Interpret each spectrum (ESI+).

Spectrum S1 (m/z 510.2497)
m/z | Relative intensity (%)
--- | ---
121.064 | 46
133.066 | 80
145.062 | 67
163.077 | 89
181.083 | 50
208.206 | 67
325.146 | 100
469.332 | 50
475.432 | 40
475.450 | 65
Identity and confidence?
Ion formula probably C29H36NO7+. This ion alone may not settle the call. Elutes at 10.0 min.

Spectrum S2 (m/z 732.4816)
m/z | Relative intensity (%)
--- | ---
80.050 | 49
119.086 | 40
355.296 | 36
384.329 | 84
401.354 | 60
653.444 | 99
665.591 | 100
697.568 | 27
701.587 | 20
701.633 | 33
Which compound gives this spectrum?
Fragments with one fitting formula: 119.086 C9H11+, 80.050 C5H6N+. No formula scored well. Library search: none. Elutes at 9.9 min.

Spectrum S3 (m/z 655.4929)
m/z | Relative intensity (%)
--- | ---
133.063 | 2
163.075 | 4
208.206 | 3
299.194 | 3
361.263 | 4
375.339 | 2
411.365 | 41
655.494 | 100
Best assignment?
Ion formula probably C39H68NaO6+. This ion alone may not settle the call. Elutes at 10.0 min.

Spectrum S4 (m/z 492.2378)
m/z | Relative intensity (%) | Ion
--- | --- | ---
105.070 | 25 | C8H9+
107.049 | 23 | C7H7O+
121.064 | 13 | C8H9O+
133.065 | 37 | C9H9O+
145.063 | 26 | 
159.082 | 18 | 
163.072 | 53 | 
189.092 | 14 | C12H13O2+
475.294 | 13 | 
492.235 | 100 | C29H34NO6+ precursor
Best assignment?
Ion formula C29H34NO6+; adduct and structure open. Confidence 0.99. Elutes at 9.9 min.

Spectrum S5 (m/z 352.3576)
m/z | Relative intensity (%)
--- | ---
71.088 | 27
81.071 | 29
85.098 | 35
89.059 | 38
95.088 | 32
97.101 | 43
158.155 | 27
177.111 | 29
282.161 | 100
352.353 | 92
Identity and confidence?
Fragments with one fitting formula: 158.155 C9H20NO+, 97.101 C7H13+, 89.059 C4H9O2+. Commonly read as 89.059 (polyethylene glycol unit), though other structures fit. No formula scored well. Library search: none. Elutes at 10.0 min.

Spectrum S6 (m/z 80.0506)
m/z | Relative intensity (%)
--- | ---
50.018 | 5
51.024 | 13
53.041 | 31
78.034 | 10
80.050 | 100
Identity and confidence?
Ion formula C5H6N+; adduct and structure open. Elutes at 9.9 min.

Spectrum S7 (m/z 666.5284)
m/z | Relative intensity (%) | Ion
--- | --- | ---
293.212 | 57 | C18H29O3+
339.290 | 27 | C21H39O3+
367.243 | 16 | 
382.394 | 21 | 
383.400 | 17 | 
384.324 | 21 | 
630.517 | 15 | 
631.492 | 83 | C39H67O6+ (loss of H2O + NH3)
631.514 | 27 | C39H69NO5+•
648.644 | 100 | 
What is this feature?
Ion formula C39H72NO7+; adduct and structure open. Confidence 0.94. Elutes at 9.9 min.

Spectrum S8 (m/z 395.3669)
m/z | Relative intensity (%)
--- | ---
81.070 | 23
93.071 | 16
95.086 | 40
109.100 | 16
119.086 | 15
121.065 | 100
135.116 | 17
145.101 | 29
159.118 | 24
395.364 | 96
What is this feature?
Ion formula C29H47+; adduct and structure open. This scan alone may not settle the call. Elutes at 9.8 min.

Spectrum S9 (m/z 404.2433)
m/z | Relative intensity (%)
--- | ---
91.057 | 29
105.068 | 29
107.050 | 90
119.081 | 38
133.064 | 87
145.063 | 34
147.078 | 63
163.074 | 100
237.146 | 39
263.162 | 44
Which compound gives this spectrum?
Fragments with one fitting formula: 107.050 C7H7O+. No formula scored well. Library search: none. Elutes at 10.0 min.

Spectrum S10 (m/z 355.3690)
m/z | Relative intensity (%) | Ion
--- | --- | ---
69.071 | 18 | 
81.069 | 15 | C6H9+
83.086 | 17 | C6H11+
95.085 | 12 | C7H11+
97.101 | 14 | C7H13+
111.117 | 10 | C8H15+
303.301 | 14 | 
314.338 | 9 | 
321.319 | 32 | 
338.341 | 100 | C22H44NO+ (loss of NH3)
Identity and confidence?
Ion formula probably C22H47N2O+. Confidence 0.81. Elutes at 9.8 min.

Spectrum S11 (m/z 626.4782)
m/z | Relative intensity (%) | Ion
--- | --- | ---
93.071 | 31 | C7H9+
161.132 | 31 | C12H17+
259.206 | 37 | C18H27O+
331.235 | 42 | 
333.241 | 89 | C21H33O3+
335.262 | 100 | C24H33N+•
423.359 | 38 | C30H47O+
591.438 | 69 | C39H59O4+ (loss of H2O + NH3)
591.463 | 46 | C39H61NO3+•
609.430 | 32 | 
Identity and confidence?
Ion formula probably C39H64NO5+. Confidence 0.84. Elutes at 9.9 min.

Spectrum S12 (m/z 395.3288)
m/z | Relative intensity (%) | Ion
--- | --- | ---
69.071 | 14 | C5H9+
81.071 | 20 | C6H9+
95.085 | 42 | C7H11+
109.101 | 23 | C8H13+
121.064 | 100 | C8H9O+
133.100 | 14 | C10H13+
145.102 | 26 | C11H13+
147.115 | 17 | 
159.115 | 15 | 
395.331 | 19 | C28H43O+ precursor
Best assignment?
Likely formula C28H42O ([M+H]+, ion C28H43O+). Likely class: Steroids and steroid derivatives. Confidence 0.74. Elutes at 9.8 min.
Structure candidates for C28H42O [M+H]+, most likely first: 24-methylenecholesta-1,4-dien-3-one, C=C(CCC(C)C1CCC2C3CCC4=CC(=O)C=CC4(C)C3CCC12C)C(C)C, p=0.18 | none of these, p=0.82

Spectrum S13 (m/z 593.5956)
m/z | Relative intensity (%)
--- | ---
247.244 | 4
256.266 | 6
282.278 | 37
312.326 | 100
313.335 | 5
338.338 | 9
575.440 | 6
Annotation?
Candidate ion formulas, none certain: C38H77N2O2+ (score 0.55, explains 50%). The first would be C38H76N2O2 as [M+H]+. Assuming C38H77N2O2+: assigned ions: 312.326 C20H42NO+, 282.278 C18H36NO+, 247.244 C18H31+. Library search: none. Elutes at 9.8 min.

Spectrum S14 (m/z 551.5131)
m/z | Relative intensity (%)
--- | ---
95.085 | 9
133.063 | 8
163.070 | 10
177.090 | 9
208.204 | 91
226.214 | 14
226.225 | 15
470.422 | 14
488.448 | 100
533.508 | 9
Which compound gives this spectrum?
Fragments with one fitting formula: 95.085 C7H11+. No formula scored well. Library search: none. Elutes at 10.0 min.

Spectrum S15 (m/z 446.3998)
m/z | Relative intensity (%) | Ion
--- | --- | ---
69.070 | 12 | C5H9+
83.085 | 7 | C6H11+
95.084 | 10 | C7H11+
107.084 | 8 | 
109.098 | 8 | 
149.020 | 10 | 
173.127 | 10 | 
189.125 | 8 | 
411.362 | 100 | C29H47O+ (loss of H2O + NH3)
429.379 | 98 | 
Which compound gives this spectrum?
Ion formula C29H52NO2+; adduct and structure open. This scan alone may not settle the call. Confidence 0.97. Elutes at 10.0 min.

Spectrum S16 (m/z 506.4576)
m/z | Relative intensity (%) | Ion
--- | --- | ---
196.206 | 8 | C13H26N+
208.205 | 100 | C14H26N+
226.217 | 13 | C14H28NO+
470.434 | 9 | C32H56NO+ (loss of 2 H2O)
488.444 | 32 | C32H58NO2+ (loss of H2O)
Best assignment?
A weak lead: Cer 32:3;O2, C32H59NO3, [M+H]+. Confidence 0.57. Elutes at 10.0 min.

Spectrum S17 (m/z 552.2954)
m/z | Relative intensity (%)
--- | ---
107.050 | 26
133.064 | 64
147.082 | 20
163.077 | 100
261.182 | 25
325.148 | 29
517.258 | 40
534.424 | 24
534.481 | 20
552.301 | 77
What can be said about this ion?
Mass differences fit H2O + NH3 to 517.258. Fragments with one fitting formula: 107.050 C7H7O+. No formula scored well. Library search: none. Elutes at 9.9 min.

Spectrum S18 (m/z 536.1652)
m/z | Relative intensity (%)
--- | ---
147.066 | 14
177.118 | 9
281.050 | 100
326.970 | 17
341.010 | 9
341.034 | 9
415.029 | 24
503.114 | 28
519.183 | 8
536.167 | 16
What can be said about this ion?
Reads as siloxane background ion. Confidence 0.95. Elutes at 10.0 min.

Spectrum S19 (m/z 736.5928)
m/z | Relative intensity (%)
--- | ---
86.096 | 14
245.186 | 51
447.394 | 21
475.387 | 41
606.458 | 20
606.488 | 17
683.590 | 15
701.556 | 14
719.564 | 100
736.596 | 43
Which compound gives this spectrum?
Mass differences fit NH3 to 719.564, H2O + NH3 to 701.556. Fragments with one fitting formula: 86.096 C5H12N+. No formula scored well. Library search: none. Elutes at 9.9 min.

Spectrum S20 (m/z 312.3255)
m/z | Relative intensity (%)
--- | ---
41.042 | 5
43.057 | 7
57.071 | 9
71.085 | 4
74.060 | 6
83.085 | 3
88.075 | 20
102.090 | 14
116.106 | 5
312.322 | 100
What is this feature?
Candidate ion formulas, none certain: C20H42NO+ (score 0.94, explains 77%). The first would be C20H41NO as [M+H]+. Assuming C20H42NO+: fragment formulas: 116.106 C6H14NO+, 102.090 C5H12NO+, 88.075 C4H10NO+, 83.085 C6H11+, 74.060 C3H8NO+, 71.085 C5H11+, 57.071 C4H9+. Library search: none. Elutes at 9.8 min.

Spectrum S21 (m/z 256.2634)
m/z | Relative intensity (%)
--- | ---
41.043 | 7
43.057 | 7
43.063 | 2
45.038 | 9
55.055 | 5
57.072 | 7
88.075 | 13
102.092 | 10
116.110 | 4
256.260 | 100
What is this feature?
Fragments with one fitting formula: 102.092 C5H12NO+, 88.075 C4H10NO+, 55.055 C4H7+. No formula scored well. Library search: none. Elutes at 10.0 min.

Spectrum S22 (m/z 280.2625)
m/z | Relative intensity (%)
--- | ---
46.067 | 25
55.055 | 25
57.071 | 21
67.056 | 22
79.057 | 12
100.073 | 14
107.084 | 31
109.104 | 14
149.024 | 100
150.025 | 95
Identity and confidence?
Ion formula probably C18H34NO+. This scan alone may not settle the call. Some main peaks are unassigned, so the spectrum may be mixed. Elutes at 9.9 min.

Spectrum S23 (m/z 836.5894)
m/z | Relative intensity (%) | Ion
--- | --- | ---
375.252 | 8 | C23H35O4+
427.282 | 10 | C27H39O4+
445.295 | 16 | C27H41O5+
545.383 | 9 | C33H53O6+
563.398 | 9 | C33H55O7+
723.601 | 23 | 
783.541 | 23 | C47H75O9+ (loss of 2 H2O + NH3)
801.551 | 82 | C47H77O10+ (loss of H2O + NH3)
819.560 | 100 | C47H79O11+ (loss of NH3)
836.589 | 62 | C47H82NO11+ precursor
What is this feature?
Likely formula C47H78O11 ([M+NH4]+, ion C47H82NO11+). Confidence 0.81. Elutes at 10.0 min.

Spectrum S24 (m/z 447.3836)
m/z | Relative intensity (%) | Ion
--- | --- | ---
71.086 | 18 | C5H11+
85.102 | 28 | C6H13+
145.098 | 14 | 
149.024 | 47 | 
157.102 | 24 | 
159.117 | 23 | C12H15+
239.180 | 15 | C18H23+
383.358 | 14 | 
393.351 | 100 | C29H45+ (loss of 3 H2O)
411.361 | 75 | C29H47O+ (loss of 2 H2O)
What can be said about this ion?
Likely formula C29H50O3 ([M+H]+, ion C29H51O3+). Likely class: Steroids and steroid derivatives. Confidence 0.86. Elutes at 9.9 min.

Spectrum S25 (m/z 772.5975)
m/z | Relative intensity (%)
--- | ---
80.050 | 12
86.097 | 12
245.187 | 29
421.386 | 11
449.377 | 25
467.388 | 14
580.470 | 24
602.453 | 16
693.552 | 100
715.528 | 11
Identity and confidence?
Fragments with one fitting formula: 86.097 C5H12N+, 80.050 C5H6N+. No formula scored well. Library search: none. Elutes at 9.8 min.

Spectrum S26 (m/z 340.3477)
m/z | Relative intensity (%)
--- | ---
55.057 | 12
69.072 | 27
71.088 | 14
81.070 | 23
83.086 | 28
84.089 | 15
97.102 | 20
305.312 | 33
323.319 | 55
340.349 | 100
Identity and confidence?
Ion formula probably C22H44NO+. The selected precursor is its M+2 isotope peak. Elutes at 9.8 min.

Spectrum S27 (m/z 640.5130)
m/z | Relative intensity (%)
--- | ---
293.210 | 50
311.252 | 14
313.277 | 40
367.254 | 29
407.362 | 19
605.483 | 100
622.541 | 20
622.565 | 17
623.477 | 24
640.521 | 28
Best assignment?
Ion formula probably C37H70NO7+. Elutes at 9.9 min.

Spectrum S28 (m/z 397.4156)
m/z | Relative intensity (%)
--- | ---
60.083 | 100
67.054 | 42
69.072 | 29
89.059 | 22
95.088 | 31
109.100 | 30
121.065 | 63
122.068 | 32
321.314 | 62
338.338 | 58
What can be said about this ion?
Likely formula C25H52N2O ([M+H]+, ion C25H53N2O+). Elutes at 9.8 min.

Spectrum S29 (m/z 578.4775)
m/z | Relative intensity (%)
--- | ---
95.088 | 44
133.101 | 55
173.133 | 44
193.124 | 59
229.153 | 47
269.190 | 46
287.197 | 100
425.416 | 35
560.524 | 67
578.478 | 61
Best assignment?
Fragments with one fitting formula: 173.133 C13H17+, 133.101 C10H13+. No formula scored well. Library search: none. Elutes at 10.0 min.

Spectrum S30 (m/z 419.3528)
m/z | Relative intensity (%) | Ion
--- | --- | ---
71.087 | 6 | 
125.058 | 7 | 
141.056 | 4 | 
149.024 | 15 | 
153.055 | 92 | C8H9O3+
419.349 | 100 | C27H47O3+ precursor
What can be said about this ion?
Likely formula C27H46O3 ([M+H]+, ion C27H47O3+). Confidence 0.88. Elutes at 10.0 min.
Structure candidates for C27H46O3 [M+H]+, most likely first: CCCCCCCCCCCCCCCCCCCCC1=CC(=O)C=C(OC)C1=O (in silico), p=0.08 | COc1c(O)cc(O)cc1CCC(C)CCCC(C)CCCC(C)CCC=C(C)C, p=0.04 | none of these, p=0.88

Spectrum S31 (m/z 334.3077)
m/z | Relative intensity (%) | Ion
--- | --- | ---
73.032 | 5 | 
80.051 | 1 | 
100.111 | 11 | C6H14N+
119.054 | 3 | 
334.305 | 100 | C20H41NNaO+ precursor
What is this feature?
Tentatively Icosanamide, CCCCCCCCCCCCCCCCCCCC(N)=O or a related isomer (C20H41NO, [M+Na]+). Likely class: Fatty Acyls. This ion alone may not settle the call. Confidence 0.52. Elutes at 9.8 min.

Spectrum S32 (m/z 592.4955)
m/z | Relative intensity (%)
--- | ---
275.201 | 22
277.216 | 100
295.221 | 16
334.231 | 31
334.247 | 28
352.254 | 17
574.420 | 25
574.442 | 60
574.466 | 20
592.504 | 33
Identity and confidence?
Ion formula probably C36H66NO5+. This spectrum alone may not be enough to confirm it. Elutes at 10.0 min.

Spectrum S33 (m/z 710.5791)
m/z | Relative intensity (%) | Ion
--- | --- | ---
86.098 | 16 | C5H12N+
245.187 | 50 | C12H25N2O3+
358.270 | 9 | C18H36N3O4+
421.378 | 15 | C26H49N2O2+
449.372 | 36 | 
467.384 | 13 | 
562.455 | 7 | 
580.468 | 34 | 
665.558 | 11 | C38H73N4O5+ (loss of CH3NO)
693.553 | 100 | C39H73N4O6+ (loss of NH3)
Which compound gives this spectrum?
Ion formula probably C39H76N5O6+. Confidence 0.65. Elutes at 9.8 min.

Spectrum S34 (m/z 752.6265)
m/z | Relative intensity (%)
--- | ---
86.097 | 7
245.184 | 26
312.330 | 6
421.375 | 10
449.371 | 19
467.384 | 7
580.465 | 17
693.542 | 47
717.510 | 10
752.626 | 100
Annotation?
Fragments with one fitting formula: 86.097 C5H12N+. Commonly read as 86.097 (leucine or isoleucine immonium), though other structures fit. No formula scored well. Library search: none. Elutes at 9.8 min.

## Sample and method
Source given for the study: unidentified soil organisms
Instrument: TripleTOF 5600
Study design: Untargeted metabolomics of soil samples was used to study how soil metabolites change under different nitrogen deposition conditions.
This injection: material: soil; method: positive mode, TripleTOF 5600
Study: Nitrogen deposition soil samples
